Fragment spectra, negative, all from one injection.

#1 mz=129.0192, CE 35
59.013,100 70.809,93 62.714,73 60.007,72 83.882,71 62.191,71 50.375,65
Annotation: Ion formula C5H5O4-; adduct and structure open. Some main peaks are unassigned, so the spectrum may be mixed. Eluted at 360 s.

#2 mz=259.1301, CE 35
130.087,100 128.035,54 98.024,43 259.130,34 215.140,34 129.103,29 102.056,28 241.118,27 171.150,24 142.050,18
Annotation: [M-H]- of C11H20N2O5; a weak lead is Leu-Glu, CC(C)CC(N)C(=O)NC(CCC(=O)O)C(=O)O or something close to it. Eluted at 360 s.
Peak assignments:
- m/z 98.024 C4H4NO2-
- m/z 102.056 C4H8NO2-
- m/z 128.035 C5H6NO3-
- m/z 129.103 C6H13N2O-
- m/z 130.087 C6H12NO2-
- m/z 142.050 C6H8NO3-
- m/z 171.150 C9H19N2O- (C2O4 lost)
- m/z 215.140 C10H19N2O3- (CO2 lost)
- m/z 241.118 C11H17N2O4- (H2O lost)
- m/z 259.130 C11H19N2O5- precursor
Chance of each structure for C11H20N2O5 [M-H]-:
- Leu-Glu, CC(C)CC(N)C(=O)NC(CCC(=O)O)C(=O)O, p=0.10
- Isoleucylglutamate, CCC(C)C(N)C(=O)NC(CCC(=O)O)C(=O)O, p=0.07
- not listed, p=0.83

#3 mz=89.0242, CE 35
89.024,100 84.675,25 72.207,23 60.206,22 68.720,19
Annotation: Ion formula C3H5O3-; adduct and structure open. Possibly formed in the source. Eluted at 361 s.

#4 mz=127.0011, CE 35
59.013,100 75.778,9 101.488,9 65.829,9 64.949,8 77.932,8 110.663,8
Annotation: Likely formula C3H6O4 ([M+Na-2H]-, ion C3H4NaO4-). This ion alone may not settle the call. Eluted at 361 s.
Peak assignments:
- m/z 59.013 C2H3O2- (CHNaO2 lost)

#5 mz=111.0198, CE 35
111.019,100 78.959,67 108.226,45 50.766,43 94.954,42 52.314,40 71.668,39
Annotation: Ion formula probably C4H3N2O2-. Possibly formed in the source. Some main peaks are unassigned, so the spectrum may be mixed. Eluted at 361 s.

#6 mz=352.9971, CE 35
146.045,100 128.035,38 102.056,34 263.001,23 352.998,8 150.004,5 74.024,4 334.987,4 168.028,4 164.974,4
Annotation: Not annotated. The spectrum may be mixed. Eluted at 361 s.

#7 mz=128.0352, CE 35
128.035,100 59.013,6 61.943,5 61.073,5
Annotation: Ion formula C5H6NO3-; adduct and structure open. Possibly formed in the source. Eluted at 361 s.

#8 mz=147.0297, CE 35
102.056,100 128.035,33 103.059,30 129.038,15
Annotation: Ion formula C5H7O5-; adduct and structure open. Some main peaks are unassigned, so the spectrum may be mixed. The spectrum may be mixed. Eluted at 362 s.

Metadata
Sample origin: Vibrio cholerae
MS platform: Thermo Fusion Orbitrap
Study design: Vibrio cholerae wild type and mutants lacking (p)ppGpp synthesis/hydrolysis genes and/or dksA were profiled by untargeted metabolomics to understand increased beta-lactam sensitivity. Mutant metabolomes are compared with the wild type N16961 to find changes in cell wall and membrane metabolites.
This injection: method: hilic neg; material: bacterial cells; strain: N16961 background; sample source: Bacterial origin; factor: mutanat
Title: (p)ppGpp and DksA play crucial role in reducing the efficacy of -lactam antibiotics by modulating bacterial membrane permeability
